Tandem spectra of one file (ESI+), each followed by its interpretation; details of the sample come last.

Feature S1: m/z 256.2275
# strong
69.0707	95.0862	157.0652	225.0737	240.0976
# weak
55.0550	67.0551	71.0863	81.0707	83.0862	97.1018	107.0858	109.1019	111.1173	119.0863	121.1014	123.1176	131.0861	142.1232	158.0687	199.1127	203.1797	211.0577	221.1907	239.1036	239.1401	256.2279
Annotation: Ion C15H30NO2+, likely [M+NH4]+ of C15H26O2; structure open. Much of the strong signal is not assigned to this ion. Observed at 21.3 min.

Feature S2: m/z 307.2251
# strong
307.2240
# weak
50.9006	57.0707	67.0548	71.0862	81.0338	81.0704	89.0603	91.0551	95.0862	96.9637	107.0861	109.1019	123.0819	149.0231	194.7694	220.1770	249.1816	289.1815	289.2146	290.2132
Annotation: Precursor loses H2O to 289.2146. Fragments with one fitting formula: 109.1019 C8H13+, 107.0861 C8H11+, 95.0862 C7H11+, 91.0551 C7H7+, 89.0603 C4H9O2+, 81.0704 C6H9+, 81.0338 C5H5O+, 71.0862 C5H11+, 67.0548 C5H7+. Often a marker: 91.0551 (benzyl or tropylium), 89.0603 (polyethylene glycol unit); isomers are possible. Observed at 21.3 min.

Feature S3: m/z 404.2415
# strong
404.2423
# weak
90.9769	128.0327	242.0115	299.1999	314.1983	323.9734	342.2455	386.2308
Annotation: Ion formula probably C21H35NNaO5+. Observed at 21.3 min.
Assigned peaks: m/z 128.0327 C3H7NNaO3+; m/z 299.1999 C18H28NaO2+; m/z 314.1983 C16H28NO5+ loss of C5H7Na; m/z 404.2423 C21H35NNaO5+ precursor

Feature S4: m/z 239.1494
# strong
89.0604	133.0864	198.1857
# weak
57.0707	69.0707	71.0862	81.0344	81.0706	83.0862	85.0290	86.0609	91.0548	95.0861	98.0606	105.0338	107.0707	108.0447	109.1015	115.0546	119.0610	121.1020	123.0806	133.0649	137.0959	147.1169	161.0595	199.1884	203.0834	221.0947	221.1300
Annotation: Ion formula probably C10H23O6+. Observed at 21.4 min.

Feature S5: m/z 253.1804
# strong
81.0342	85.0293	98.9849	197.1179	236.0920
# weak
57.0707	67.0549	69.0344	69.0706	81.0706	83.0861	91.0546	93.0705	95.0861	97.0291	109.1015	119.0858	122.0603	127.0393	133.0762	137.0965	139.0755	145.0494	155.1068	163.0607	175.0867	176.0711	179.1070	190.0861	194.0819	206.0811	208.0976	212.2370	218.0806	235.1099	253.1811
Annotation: Precursor loses C4H8 to 197.1179. Fragments with one fitting formula: 137.0965 C9H13O+, 127.0393 C6H7O3+, 119.0858 C9H11+, 109.1015 C8H13+, 97.0291 C5H5O2+, 95.0861 C7H11+, 93.0705 C7H9+, 91.0546 C7H7+, 85.0293 C4H5O2+, 83.0861 C6H11+, 81.0706 C6H9+, 81.0342 C5H5O+, 69.0706 C5H9+, 67.0549 C5H7+. Observed at 21.4 min.

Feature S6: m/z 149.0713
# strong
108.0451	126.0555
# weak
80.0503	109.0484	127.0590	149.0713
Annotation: Ion formula probably C8H9N2O+. Much of the strong signal is not assigned to this ion. Observed at 21.4 min.

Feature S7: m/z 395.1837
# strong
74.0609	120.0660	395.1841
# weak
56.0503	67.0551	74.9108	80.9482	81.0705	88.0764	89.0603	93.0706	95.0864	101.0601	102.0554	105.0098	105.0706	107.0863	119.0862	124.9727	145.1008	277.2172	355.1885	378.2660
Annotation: Fragments with one fitting formula: 120.0660 C4H10NO3+, 119.0862 C9H11+, 107.0863 C8H11+, 105.0706 C8H9+, 102.0554 C4H8NO2+, 101.0601 C5H9O2+, 95.0864 C7H11+, 93.0706 C7H9+, 89.0603 C4H9O2+, 88.0764 C4H10NO+, 81.0705 C6H9+, 74.0609 C3H8NO+. Observed at 21.4 min.

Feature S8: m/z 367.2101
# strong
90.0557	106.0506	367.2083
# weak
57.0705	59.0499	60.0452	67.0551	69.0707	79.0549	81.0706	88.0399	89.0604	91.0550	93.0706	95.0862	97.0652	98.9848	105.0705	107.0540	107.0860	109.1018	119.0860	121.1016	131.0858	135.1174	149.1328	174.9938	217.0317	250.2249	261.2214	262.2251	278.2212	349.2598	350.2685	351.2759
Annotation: Fragments with one fitting formula: 121.1016 C9H13+, 109.1018 C8H13+, 107.0860 C8H11+, 106.0506 C3H8NO3+, 95.0862 C7H11+, 93.0706 C7H9+, 90.0557 C3H8NO2+, 88.0399 C3H6NO2+, 81.0706 C6H9+, 79.0549 C6H7+, 57.0705 C4H9+. Observed at 21.4 min.

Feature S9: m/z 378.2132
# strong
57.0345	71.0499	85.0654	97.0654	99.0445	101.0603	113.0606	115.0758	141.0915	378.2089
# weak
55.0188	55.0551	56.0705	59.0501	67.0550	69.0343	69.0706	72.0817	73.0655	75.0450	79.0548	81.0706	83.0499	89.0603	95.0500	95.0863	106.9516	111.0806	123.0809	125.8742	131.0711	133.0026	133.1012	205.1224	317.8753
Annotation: Fragments with one fitting formula: 141.0915 C8H13O2+, 131.0711 C6H11O3+, 123.0809 C8H11O+, 115.0758 C6H11O2+, 113.0606 C6H9O2+, 111.0806 C7H11O+, 101.0603 C5H9O2+, 99.0445 C5H7O2+, 97.0654 C6H9O+, 95.0863 C7H11+, 95.0500 C6H7O+, 89.0603 C4H9O2+, 85.0654 C5H9O+, 83.0499 C5H7O+, 81.0706 C6H9+, 79.0548 C6H7+, 73.0655 C4H9O+, 71.0499 C4H7O+, 69.0706 C5H9+, 69.0343 C4H5O+, 67.0550 C5H7+. Observed at 21.4 min.

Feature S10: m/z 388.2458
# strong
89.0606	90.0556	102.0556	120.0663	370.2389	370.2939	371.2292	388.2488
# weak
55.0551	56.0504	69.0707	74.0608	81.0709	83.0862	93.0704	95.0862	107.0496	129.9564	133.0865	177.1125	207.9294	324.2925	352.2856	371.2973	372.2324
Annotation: Ion C21H35NNaO4+, likely [M+Na]+ of C21H35NO4; structure open. Likely class: Carboxylic acids and derivatives. Another ion of the same compound would help confirm this. Observed at 21.4 min.
Assigned peaks: m/z 55.0551 C4H7+; m/z 56.0504 C3H6N+; m/z 69.0707 C5H9+; m/z 74.0608 C3H8NO+; m/z 81.0709 C6H9+; m/z 83.0862 C6H11+; m/z 90.0556 C3H8NO2+; m/z 93.0704 C7H9+; m/z 95.0862 C7H11+; m/z 102.0556 C4H8NO2+; m/z 107.0496 C7H7O+; m/z 120.0663 C4H10NO3+; m/z 388.2488 C21H35NNaO4+ precursor

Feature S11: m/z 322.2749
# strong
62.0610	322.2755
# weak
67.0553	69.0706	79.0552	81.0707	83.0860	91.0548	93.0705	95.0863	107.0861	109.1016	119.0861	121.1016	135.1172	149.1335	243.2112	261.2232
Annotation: Tentatively the lipid NAE 18:3 (C20H35NO2, [M+H]+). Observed at 21.4 min.
Assigned peaks: m/z 62.0610 C2H8NO+; m/z 67.0553 C5H7+; m/z 79.0552 C6H7+; m/z 81.0707 C6H9+; m/z 93.0705 C7H9+; m/z 95.0863 C7H11+; m/z 107.0861 C8H11+; m/z 109.1016 C8H13+; m/z 121.1016 C9H13+; m/z 135.1172 C10H15+; m/z 322.2755 C20H36NO2+ precursor

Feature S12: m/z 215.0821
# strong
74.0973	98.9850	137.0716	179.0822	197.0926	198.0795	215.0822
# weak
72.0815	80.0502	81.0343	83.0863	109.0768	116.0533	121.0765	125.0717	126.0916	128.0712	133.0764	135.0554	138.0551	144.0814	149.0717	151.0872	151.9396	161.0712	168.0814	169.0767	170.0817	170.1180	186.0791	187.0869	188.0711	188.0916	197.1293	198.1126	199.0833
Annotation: The ion is C12H11N2O2+. Observed at 21.4 min.

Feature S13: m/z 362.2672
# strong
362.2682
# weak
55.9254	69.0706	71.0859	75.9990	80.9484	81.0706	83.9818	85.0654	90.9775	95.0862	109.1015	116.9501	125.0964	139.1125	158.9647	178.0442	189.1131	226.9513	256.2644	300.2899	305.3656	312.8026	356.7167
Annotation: Fragments with one fitting formula: 139.1125 C9H15O+, 125.0964 C8H13O+, 109.1015 C8H13+, 95.0862 C7H11+, 85.0654 C5H9O+, 81.0706 C6H9+, 71.0859 C5H11+, 69.0706 C5H9+. Observed at 21.4 min.

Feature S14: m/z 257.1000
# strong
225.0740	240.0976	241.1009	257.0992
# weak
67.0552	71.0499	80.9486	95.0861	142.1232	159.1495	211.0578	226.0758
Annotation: Precursor loses CH4O to 225.0740, C2H6O to 211.0578. Fragments with one fitting formula: 95.0861 C7H11+. Tentative formulas, best first: C16H17OS+ (score 0.38, explains 51%). Observed at 21.4 min.

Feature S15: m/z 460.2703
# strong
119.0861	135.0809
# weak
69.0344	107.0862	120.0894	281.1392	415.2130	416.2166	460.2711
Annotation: Precursor loses C2H7N to 415.2130. Tentative formulas, best first: C26H38NO6+ (score 0.83, explains 80%). Assuming C26H38NO6+: fragment formulas: 415.2130 C24H31O6+, 281.1392 C15H21O5+, 135.0809 C9H11O+, 119.0861 C9H11+, 107.0862 C8H11+, 69.0344 C4H5O+. Observed at 21.5 min.

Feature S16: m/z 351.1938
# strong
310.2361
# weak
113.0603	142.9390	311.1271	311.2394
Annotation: Ion formula probably C18H32KO4+. Another ion of the same compound would help confirm this. Much of the strong signal is not assigned to this ion. Observed at 21.5 min.

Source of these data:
Sample origin: Cyrtopodium glutiniferum
Instrument: Q Exactive Plus
Preparation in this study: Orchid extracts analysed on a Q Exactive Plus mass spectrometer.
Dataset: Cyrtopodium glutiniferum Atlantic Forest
